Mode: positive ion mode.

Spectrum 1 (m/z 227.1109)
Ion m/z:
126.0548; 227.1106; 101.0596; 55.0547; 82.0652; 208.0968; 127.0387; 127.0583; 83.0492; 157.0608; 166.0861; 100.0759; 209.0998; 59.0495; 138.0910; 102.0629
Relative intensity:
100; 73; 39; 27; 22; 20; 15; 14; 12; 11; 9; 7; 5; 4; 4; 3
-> C11H16NO4+; most likely C11H15NO4 as [M+H]+. No structure assigned. What was isolated is the M+1 isotope of that ion. RT 0.7 min.

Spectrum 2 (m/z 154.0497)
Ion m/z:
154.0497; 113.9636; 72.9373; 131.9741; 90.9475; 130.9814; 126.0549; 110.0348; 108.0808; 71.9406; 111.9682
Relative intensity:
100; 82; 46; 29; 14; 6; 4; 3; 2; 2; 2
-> Reads as inorganic or metal-containing ion. RT 0.5 min.

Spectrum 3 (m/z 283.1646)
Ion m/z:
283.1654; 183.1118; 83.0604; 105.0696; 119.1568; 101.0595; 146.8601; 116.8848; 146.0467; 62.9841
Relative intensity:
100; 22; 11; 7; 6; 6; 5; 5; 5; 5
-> Best ion formula, uncertain: C14H23N2O4+. This ion alone may not settle the call. RT 0.8 min.

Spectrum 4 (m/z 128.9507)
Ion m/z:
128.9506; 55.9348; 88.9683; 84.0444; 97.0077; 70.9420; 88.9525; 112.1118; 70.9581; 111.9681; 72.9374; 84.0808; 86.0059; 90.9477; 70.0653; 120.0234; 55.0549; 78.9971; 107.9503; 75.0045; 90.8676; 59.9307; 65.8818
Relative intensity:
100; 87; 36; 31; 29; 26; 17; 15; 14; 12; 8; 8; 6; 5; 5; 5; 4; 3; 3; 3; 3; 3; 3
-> Reads as inorganic or metal-containing ion. RT 0.7 min.

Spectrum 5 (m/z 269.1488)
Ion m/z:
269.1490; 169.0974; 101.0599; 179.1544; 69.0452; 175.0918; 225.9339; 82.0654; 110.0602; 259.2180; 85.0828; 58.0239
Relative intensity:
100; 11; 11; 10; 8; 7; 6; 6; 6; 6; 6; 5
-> Best ion formula, uncertain: C13H21N2O4+. A better scan would help confirm this. RT 0.6 min.

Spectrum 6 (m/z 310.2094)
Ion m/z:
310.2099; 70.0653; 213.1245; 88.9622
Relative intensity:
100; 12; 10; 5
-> Best ion formula, uncertain: C14H29N3NaO3+. This ion alone may not settle the call. RT 0.6 min.

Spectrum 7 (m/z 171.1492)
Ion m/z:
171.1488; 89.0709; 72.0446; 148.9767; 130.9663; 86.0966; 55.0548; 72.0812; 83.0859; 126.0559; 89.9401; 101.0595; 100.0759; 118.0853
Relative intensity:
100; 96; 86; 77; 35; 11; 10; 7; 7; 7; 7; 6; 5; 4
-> Tentatively 3-Cyclohexyl-1,1-dimethylurea, CN(C)C(=O)NC1CCCCC1 (C9H18N2O, [M+H]+). RT 0.5 min.
Structure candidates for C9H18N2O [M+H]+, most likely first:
- 3-Cyclohexyl-1,1-dimethylurea, CN(C)C(=O)NC1CCCCC1 58%
- not listed 42%

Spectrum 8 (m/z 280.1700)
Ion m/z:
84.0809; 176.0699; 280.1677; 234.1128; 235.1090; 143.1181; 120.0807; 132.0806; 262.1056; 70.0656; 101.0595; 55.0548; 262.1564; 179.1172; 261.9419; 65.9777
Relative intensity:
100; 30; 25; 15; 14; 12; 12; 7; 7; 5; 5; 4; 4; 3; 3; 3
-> Small ions: 143.1181 C7H15N2O+, 132.0806 C9H10N+, 120.0807 C8H10N+, 84.0809 C5H10N+. Possible markers: 84.0809 (lysine or pipecolate immonium). Formula: undetermined. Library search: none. RT 0.5 min.

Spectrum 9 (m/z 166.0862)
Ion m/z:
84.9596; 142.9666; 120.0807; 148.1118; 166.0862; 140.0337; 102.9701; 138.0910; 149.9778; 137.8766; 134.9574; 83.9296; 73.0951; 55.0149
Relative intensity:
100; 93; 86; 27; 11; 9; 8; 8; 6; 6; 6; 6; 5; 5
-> Mass differences fit CH2O2 to 120.0807. The ion is C9H12NO2+. Much of the strong signal is not assigned to this ion. RT 0.7 min.

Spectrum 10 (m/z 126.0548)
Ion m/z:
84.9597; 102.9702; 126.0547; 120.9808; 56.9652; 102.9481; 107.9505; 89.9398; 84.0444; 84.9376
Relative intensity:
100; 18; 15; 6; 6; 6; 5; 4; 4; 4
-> The ion is C6H8NO2+. A better scan would help confirm this. Much of the strong signal is not assigned to this ion. RT 0.7 min.

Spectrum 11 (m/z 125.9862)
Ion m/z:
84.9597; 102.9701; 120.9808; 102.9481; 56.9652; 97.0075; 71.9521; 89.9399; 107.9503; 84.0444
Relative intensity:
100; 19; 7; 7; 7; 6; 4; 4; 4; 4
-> Probably not a sample metabolite as such: calcium adduct ion, CaC3H4NO2+. RT 0.6 min.

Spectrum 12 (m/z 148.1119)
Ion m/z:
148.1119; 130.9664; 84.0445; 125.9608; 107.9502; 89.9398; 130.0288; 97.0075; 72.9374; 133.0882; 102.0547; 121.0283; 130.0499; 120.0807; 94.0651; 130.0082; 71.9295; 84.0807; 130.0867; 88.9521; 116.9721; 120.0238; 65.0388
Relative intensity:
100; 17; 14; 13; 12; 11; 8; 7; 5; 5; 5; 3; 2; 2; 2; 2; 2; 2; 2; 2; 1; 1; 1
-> Mass differences fit C2H4 to 120.0807. Best ion formula, uncertain: C10H14N+. This ion alone may not settle the call. RT 0.6 min.

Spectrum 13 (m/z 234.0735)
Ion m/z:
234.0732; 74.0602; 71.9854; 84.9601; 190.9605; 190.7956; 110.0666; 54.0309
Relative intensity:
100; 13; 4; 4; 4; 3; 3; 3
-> The ion is C10H13NNaO4+. This ion alone may not settle the call. RT 0.6 min.

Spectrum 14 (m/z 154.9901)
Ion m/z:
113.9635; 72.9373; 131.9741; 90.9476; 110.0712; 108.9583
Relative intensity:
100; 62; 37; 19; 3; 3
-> Reads as inorganic or metal-containing ion. RT 0.6 min.

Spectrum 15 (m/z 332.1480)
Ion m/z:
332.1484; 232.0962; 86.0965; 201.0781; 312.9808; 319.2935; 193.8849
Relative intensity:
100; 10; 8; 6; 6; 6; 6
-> Best ion formula, uncertain: C18H22NO5+. A better scan would help confirm this. RT 0.6 min.

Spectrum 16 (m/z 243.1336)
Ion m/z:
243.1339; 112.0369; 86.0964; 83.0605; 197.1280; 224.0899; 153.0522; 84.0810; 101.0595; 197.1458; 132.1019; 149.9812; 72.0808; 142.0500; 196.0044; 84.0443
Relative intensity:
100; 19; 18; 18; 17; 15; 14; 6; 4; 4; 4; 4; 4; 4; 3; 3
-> Mass differences fit CH2O2 to 197.1280. The ion is C11H19N2O4+. RT 0.6 min.

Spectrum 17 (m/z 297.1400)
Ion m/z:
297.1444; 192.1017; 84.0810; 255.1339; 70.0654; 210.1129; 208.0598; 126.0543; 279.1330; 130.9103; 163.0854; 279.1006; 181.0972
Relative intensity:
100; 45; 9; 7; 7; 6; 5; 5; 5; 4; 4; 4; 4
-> Small ions: 84.0810 C5H10N+, 70.0654 C4H8N+. Possible markers: 84.0810 (lysine or pipecolate immonium). Formula: undetermined. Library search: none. RT 0.5 min.

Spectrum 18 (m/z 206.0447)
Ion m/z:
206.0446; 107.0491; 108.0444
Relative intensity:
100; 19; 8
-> Best ion formula, uncertain: C10H8NO4+. RT 0.6 min.

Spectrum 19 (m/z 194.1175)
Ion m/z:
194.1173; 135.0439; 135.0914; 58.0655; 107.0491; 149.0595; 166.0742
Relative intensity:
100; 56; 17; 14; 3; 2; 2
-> Mass differences fit C3H9N to 135.0439. Tentatively (4-carboxyphenyl)methyl-trimethylazanium, C[N+](C)(C)Cc1ccc(C(=O)O)cc1 (C11H16NO2, [M]+). RT 0.6 min.
Structure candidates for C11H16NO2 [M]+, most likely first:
- (4-carboxyphenyl)methyl-trimethylazanium, C[N+](C)(C)Cc1ccc(C(=O)O)cc1 56%
- (3-carboxyphenyl)methyl-trimethylazanium, C[N+](C)(C)Cc1cccc(C(=O)O)c1 6%
- not listed 38%

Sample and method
Species: Rattus norvegicus
Mass spectrometer: Q Exactive
Material: cecum
Setting: site MI
Method: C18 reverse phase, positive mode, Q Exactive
Extract: 50% MeOH
Title: CMI - SEED - Cecum Metabolomics
